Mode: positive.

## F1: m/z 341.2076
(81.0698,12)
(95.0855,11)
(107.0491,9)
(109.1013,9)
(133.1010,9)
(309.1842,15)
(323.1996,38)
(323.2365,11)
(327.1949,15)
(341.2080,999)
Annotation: Tentative composition C20H30NaO3+. This scan alone may not settle the call. (p = 0.71). Eluted at 19.8 min.
Chance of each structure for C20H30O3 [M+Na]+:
  Coronarin D, C=C1CCC2C(C)(C)CCCC2(C)C1CC=C1CC(O)OC1=O, p=0.09
  Coronarin C, C=C1CCC2C(C)(C)CCCC2(C)C1CCC1=CC(O)OC1=O, p=0.05
  Taylor D, CC1C(=O)C2=CC1CCC(=O)C1(C)CCCC(C)(C)C1CC2O, p=0.03
  not listed, p=0.83
Annotated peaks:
  341.2080 C20H30NaO3+ precursor
  323.1996 C20H28NaO2+ loss of H2O
  133.1010 C10H13+
  109.1013 C8H13+
  107.0491 C7H7O+
  95.0855 C7H11+
  81.0698 C6H9+

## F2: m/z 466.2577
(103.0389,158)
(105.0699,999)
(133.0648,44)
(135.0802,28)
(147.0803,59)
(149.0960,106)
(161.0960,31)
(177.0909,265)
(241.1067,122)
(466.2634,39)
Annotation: Likely formula C28H32O5 ([M+NH4]+, ion C28H36NO5+). (p = 0.86). Eluted at 19.8 min.
Annotated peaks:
  466.2634 C28H36NO5+ precursor
  241.1067 C12H17O5+
  177.0909 C11H13O2+
  149.0960 C10H13O+
  147.0803 C10H11O+
  133.0648 C9H9O+
  105.0699 C8H9+
  103.0389 C4H7O3+

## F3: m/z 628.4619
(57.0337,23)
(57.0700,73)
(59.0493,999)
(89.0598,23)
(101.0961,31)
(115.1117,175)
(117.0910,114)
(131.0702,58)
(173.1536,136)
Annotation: Tentative composition C31H66NO11+. This spectrum alone may not be enough to confirm it. (p = 0.54). Eluted at 19.8 min.
Chance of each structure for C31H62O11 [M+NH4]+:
  CCCCCCCCCCCCCOCCOCCOCCOCCOCCOCCOCCOCCOCC(=O)O, p=0.26
  not listed, p=0.74
Annotated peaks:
  173.1536 C10H21O2+
  131.0702 C6H11O3+
  117.0910 C6H13O2+
  115.1117 C7H15O+
  59.0493 C3H7O+
  57.0700 C4H9+

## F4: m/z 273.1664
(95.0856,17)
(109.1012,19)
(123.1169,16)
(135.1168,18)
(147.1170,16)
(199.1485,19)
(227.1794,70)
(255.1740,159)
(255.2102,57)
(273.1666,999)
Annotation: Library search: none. No confident formula. By mass alone: 147.1170 C11H15+, 135.1168 C10H15+, 123.1169 C9H15+, 109.1012 C8H13+, 95.0856 C7H11+. Eluted at 19.8 min.

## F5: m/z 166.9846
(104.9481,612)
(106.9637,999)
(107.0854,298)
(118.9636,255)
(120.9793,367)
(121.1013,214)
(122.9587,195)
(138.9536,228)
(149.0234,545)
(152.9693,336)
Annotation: Likely inorganic or metal-containing ion. (p = 0.80). Eluted at 19.9 min.

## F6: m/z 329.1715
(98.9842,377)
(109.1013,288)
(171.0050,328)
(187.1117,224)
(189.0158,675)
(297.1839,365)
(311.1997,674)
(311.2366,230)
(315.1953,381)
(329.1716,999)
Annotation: Tentative composition C18H26NaO4+. This ion alone may not settle the call. (p = 0.77). Eluted at 19.9 min.
Annotated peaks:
  329.1716 C18H26NaO4+ precursor
  189.0158 C8H6NaO4+
  187.1117 C13H15O+
  109.1013 C8H13+

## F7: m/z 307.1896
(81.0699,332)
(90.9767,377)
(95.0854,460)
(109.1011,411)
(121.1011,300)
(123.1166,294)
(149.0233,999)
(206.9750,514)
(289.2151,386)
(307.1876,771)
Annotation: Tentative composition C18H27O4+. (p = 0.68). Eluted at 19.9 min.
Annotated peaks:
  307.1876 C18H27O4+ precursor
  149.0233 C8H5O3+
  123.1166 C9H15+
  121.1011 C9H13+
  109.1011 C8H13+
  95.0854 C7H11+
  81.0699 C6H9+

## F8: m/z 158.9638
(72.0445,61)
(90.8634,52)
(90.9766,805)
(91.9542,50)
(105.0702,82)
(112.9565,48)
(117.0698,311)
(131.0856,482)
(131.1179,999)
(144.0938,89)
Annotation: Likely inorganic or metal-containing ion. This scan alone may not settle the call. (p = 0.78). Eluted at 19.9 min.

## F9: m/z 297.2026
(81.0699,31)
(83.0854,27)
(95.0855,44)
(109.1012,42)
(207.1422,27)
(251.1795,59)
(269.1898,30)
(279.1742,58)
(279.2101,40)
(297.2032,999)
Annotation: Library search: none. No confident formula. By mass alone: 95.0855 C7H11+, 83.0854 C6H11+, 81.0699 C6H9+. Eluted at 19.9 min.

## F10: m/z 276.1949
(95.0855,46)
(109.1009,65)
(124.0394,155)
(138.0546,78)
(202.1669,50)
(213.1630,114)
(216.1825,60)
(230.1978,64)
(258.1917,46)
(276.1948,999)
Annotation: Tentative composition C17H26NO2+. (p = 0.52). Eluted at 19.9 min.
Annotated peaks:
  276.1948 C17H26NO2+ precursor
  213.1630 C16H21+ loss of CH5NO2
  138.0546 C7H8NO2+
  124.0394 C6H6NO2+
  109.1009 C8H13+
  95.0855 C7H11+

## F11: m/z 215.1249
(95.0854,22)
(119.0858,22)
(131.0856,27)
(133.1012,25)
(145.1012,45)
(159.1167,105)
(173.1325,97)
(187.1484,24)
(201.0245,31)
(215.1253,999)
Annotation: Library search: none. No confident formula. Eluted at 19.9 min.

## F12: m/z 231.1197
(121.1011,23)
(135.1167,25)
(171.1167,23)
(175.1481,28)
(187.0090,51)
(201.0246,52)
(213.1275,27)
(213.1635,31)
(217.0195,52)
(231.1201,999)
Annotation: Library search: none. No confident formula. By mass alone: 171.1167 C13H15+, 121.1011 C9H13+. Eluted at 19.9 min.

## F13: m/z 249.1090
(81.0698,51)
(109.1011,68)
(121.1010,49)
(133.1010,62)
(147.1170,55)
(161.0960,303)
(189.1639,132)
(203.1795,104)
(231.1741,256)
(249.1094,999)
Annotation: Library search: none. No confident formula. By mass alone: 147.1170 C11H15+, 133.1010 C10H13+, 121.1010 C9H13+, 109.1011 C8H13+, 81.0698 C6H9+. Eluted at 19.9 min.

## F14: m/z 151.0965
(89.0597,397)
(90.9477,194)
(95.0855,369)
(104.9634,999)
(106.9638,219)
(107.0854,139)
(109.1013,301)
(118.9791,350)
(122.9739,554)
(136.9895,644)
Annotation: Likely formula C6H14O4 ([M+H]+, ion C6H15O4+). Some main peaks are unassigned, so the spectrum may be mixed. Eluted at 19.9 min.

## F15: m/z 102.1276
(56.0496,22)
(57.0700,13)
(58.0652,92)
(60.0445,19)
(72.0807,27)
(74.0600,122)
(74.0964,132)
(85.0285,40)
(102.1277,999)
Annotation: [M+H]+ of C6H15N; best candidate, uncertain: Triethylamine, CCN(CC)CC. Class: Organonitrogen compounds. (p = 0.56). Eluted at 19.9 min.
Chance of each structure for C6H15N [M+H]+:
  Triethylamine, CCN(CC)CC, p=0.56
  not listed, p=0.44
Annotated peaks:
  102.1277 C6H16N+ precursor
  74.0964 C4H12N+ loss of C2H4
  72.0807 C4H10N+ loss of C2H6
  58.0652 C3H8N+ loss of C3H8
  57.0700 C4H9+ loss of C2H7N

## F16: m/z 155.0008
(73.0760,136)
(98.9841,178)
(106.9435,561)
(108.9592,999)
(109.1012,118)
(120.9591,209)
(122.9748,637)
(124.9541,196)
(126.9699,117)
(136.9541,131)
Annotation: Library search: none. No confident formula. Precursor loses C2H4 to 126.9699, CH4O to 122.9748, C2H6O to 108.9592. Eluted at 20.0 min.

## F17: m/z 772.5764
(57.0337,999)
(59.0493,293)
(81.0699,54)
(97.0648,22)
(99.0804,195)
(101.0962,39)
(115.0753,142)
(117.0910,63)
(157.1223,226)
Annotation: Likely formula C39H78O13 ([M+NH4]+, ion C39H82NO13+). (p = 0.82). Eluted at 20.0 min.
Chance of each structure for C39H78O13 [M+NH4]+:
  C=CCOCC(C)OCC(C)OCC(C)OCC(C)OCC(C)OCC(C)OCC(C)OCC(C)OCC(C)OCC(C)OCC(C)OCC(C)O (in silico), p=0.13
  C=CCOC(C)COC(C)COC(C)COC(C)COC(C)COC(C)COC(C)COC(C)COC(C)COC(C)COC(C)COC(C)CO (in silico), p=0.06
  not listed, p=0.81
Annotated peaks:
  157.1223 C9H17O2+
  117.0910 C6H13O2+
  115.0753 C6H11O2+
  99.0804 C6H11O+
  81.0699 C6H9+
  59.0493 C3H7O+
  57.0337 C3H5O+

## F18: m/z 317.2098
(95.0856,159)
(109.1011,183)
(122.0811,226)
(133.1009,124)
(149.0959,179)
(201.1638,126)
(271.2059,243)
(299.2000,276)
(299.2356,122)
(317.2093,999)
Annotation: Tentative composition C20H29O3+. (p = 0.88). Eluted at 20.0 min.
Chance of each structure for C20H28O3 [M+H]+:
  CC(C)(O)c1ccc2c(c1)CCC1C(C)(C(=O)O)CCCC21C, p=0.21
  12-hydroxy-kaura-9(11),16-dien-18-oic acid, C=C1CC23CCC4C(C)(C(=O)O)CCCC4(C)C2=CC(O)C1C3, p=0.12
  CC1(C(=O)O)CCCC2(C)C3=CCC4CC3(C=C4CO)CCC12, p=0.03
  not listed, p=0.64
Annotated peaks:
  317.2093 C20H29O3+ precursor
  299.2000 C20H27O2+ loss of H2O
  271.2059 C19H27O+ loss of CH2O2
  201.1638 C15H21+
  149.0959 C10H13O+
  133.1009 C10H13+
  109.1011 C8H13+
  95.0856 C7H11+

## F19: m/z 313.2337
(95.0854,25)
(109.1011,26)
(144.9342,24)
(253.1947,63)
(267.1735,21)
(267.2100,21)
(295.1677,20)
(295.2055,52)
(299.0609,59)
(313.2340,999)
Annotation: Tentative composition C16H34NaO4+. This ion alone may not settle the call. Eluted at 20.0 min.

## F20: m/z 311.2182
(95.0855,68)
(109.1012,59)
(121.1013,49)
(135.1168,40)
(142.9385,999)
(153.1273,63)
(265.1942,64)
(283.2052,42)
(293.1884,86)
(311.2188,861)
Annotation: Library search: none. No confident formula. By mass alone: 109.1012 C8H13+, 95.0855 C7H11+. Eluted at 20.0 min.

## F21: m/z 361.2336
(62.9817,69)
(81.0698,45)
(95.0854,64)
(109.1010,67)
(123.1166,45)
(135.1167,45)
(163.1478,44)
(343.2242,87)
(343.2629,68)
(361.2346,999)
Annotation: Tentative composition C20H34NaO4+. This scan alone may not settle the call. (p = 0.74). Eluted at 20.0 min.
Annotated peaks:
  361.2346 C20H34NaO4+ precursor
  343.2242 C20H32NaO3+ loss of H2O
  163.1478 C12H19+
  135.1167 C10H15+
  123.1166 C9H15+
  109.1010 C8H13+
  95.0854 C7H11+
  81.0698 C6H9+

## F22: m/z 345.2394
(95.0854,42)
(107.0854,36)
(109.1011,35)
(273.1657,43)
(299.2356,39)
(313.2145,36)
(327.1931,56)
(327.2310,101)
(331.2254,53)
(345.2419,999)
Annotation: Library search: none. No confident formula. Precursor loses CH4O to 313.2145. By mass alone: 109.1011 C8H13+, 107.0854 C8H11+, 95.0854 C7H11+. Eluted at 20.0 min.

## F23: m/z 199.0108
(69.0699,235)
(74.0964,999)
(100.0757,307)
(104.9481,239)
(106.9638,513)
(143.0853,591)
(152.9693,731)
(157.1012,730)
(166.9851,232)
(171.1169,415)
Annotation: Likely nickel adduct ion: NiC4H13O5+. (p = 0.73). Eluted at 20.0 min.

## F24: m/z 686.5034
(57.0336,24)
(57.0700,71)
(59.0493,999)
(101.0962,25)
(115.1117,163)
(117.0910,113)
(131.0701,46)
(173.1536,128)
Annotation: Tentative composition C34H72NO12+. This ion alone may not settle the call. (p = 0.53). Eluted at 20.0 min.
Annotated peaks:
  173.1536 C10H21O2+
  131.0701 C6H11O3+
  117.0910 C6H13O2+
  115.1117 C7H15O+
  59.0493 C3H7O+
  57.0700 C4H9+

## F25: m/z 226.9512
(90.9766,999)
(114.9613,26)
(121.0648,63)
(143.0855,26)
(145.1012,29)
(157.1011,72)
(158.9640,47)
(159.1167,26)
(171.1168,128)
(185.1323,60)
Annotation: Likely salt cluster ion: C3HO4F3Na3+. (p = 0.97). Eluted at 20.1 min.

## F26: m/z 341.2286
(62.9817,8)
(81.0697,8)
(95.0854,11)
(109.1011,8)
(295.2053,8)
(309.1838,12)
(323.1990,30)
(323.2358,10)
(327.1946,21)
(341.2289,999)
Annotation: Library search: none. No confident formula. By mass alone: 109.1011 C8H13+, 95.0854 C7H11+, 81.0697 C6H9+. Eluted at 20.1 min.

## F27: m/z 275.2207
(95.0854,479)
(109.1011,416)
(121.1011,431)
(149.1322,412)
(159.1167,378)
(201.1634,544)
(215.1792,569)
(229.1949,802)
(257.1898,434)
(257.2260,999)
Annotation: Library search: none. No confident formula. Eluted at 20.1 min.

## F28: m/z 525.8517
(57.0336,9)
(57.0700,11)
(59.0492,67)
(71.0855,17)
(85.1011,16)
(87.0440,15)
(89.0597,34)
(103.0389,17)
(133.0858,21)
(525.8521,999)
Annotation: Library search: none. No confident formula. By mass alone: 133.0858 C6H13O3+, 103.0389 C4H7O3+, 89.0597 C4H9O2+, 87.0440 C4H7O2+, 85.1011 C6H13+, 71.0855 C5H11+, 59.0492 C3H7O+, 57.0700 C4H9+, 57.0336 C3H5O+. Eluted at 20.1 min.

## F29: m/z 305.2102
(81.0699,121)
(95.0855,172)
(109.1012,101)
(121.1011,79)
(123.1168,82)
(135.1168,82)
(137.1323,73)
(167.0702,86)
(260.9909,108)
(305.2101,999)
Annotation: Tentative composition C19H29O3+. (p = 0.89). Eluted at 20.1 min.
Annotated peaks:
  305.2101 C19H29O3+ precursor
  167.0702 C9H11O3+
  137.1323 C10H17+
  135.1168 C10H15+
  123.1168 C9H15+
  121.1011 C9H13+
  109.1012 C8H13+
  95.0855 C7H11+
  81.0699 C6H9+

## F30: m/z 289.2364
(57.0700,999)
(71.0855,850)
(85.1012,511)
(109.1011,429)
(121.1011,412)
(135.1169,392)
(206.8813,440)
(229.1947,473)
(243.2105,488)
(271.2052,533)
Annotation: Tentative composition C16H33O4+. This spectrum alone may not be enough to confirm it. (p = 0.70). Eluted at 20.1 min.
Annotated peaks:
  135.1169 C10H15+
  121.1011 C9H13+
  109.1011 C8H13+
  85.1012 C6H13+
  71.0855 C5H11+
  57.0700 C4H9+

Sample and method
MS platform: Q Exactive HF
Preparation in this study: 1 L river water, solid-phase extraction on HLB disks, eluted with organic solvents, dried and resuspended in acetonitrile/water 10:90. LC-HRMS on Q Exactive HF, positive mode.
Method: LC-HRMS Q Exactive HF, positive mode
Material: river surface water
Setting: river, Luxembourg monitoring
Extract: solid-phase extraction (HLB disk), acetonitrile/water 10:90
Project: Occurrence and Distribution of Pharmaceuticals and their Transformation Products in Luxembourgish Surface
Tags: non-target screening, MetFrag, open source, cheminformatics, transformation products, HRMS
